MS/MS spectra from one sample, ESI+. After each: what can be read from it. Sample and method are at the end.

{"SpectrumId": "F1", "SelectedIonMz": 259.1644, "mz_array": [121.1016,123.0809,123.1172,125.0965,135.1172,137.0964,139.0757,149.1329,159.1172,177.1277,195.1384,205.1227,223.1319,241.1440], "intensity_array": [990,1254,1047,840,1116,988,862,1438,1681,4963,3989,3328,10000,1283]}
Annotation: Ion formula probably C12H23N2O4+. This scan alone may not settle the call. Much of the strong signal is not assigned to this ion. Eluted at 693 s.

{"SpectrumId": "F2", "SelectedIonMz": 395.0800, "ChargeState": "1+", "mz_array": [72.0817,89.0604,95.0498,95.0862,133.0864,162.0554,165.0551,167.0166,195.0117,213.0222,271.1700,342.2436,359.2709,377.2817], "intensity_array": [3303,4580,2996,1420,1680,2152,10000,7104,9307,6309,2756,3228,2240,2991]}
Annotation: Low-mass fragments fit 95.0862 C7H11+, 95.0498 C6H7O+, 89.0604 C4H9O2+, 72.0817 C4H10N+. No formula scored well. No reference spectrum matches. Eluted at 694 s.

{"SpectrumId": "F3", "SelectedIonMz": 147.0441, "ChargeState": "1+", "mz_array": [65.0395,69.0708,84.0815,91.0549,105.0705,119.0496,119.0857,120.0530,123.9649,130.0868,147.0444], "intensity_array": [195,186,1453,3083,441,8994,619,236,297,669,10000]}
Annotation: Mass differences fit CO to 119.0496. Low-mass fragments fit 91.0549 C7H7+, 84.0815 C5H10N+. No formula scored well. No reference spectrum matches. Eluted at 694 s.

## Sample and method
Organism: Mus musculus
Mass spectrometer: Q-Exactive
Study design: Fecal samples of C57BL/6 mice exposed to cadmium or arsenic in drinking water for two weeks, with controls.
Strain: C57BL/6
Method: nanoLC Q-Exactive positive DDA
Material: feces
Time: 2 weeks exposure
Medium: drinking water
Title: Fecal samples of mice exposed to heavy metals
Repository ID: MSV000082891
